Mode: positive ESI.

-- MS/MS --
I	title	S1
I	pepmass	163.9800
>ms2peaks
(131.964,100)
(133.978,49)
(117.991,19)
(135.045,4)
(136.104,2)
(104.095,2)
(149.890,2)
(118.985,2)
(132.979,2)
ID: Likely inorganic or metal-containing ion. A better scan would help confirm this. tR 17.4 min.

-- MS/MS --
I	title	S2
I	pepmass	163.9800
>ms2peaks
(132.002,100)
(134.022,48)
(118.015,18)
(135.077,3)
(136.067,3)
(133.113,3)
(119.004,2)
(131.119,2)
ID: Likely inorganic or metal-containing ion. A better scan would help confirm this. tR 17.4 min.

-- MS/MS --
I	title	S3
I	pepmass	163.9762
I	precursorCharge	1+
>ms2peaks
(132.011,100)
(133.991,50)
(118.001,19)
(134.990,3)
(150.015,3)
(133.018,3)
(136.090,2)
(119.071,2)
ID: Likely inorganic or metal-containing ion. A better scan would help confirm this. tR 17.4 min.

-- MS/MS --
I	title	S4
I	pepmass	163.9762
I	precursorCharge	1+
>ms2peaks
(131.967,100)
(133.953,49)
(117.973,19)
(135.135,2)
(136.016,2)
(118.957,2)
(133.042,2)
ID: Likely inorganic or metal-containing ion. A better scan would help confirm this. tR 17.5 min.

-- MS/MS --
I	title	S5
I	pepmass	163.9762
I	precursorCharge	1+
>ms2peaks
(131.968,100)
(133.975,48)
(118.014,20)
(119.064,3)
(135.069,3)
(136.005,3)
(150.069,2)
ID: Likely inorganic or metal-containing ion. A better scan would help confirm this. tR 17.5 min.

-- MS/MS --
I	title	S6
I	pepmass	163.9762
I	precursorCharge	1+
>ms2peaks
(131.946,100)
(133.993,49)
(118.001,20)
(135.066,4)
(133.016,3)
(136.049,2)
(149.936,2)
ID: Likely inorganic or metal-containing ion. A better scan would help confirm this. tR 17.5 min.

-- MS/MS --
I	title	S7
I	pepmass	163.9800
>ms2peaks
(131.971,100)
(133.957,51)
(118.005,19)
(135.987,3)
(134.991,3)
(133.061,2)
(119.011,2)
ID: Likely inorganic or metal-containing ion. A better scan would help confirm this. tR 17.5 min.

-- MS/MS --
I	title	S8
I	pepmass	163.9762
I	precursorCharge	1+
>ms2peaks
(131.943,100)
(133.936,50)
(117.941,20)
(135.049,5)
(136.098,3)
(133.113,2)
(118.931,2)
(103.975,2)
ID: Likely inorganic or metal-containing ion. A better scan would help confirm this. tR 17.5 min.

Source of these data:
Organism or sample type: Homo sapiens
Mass spectrometer: LTQ Orbitrap Velos (Thermo Scientific)
Sample: material: maternal plasma
Dataset: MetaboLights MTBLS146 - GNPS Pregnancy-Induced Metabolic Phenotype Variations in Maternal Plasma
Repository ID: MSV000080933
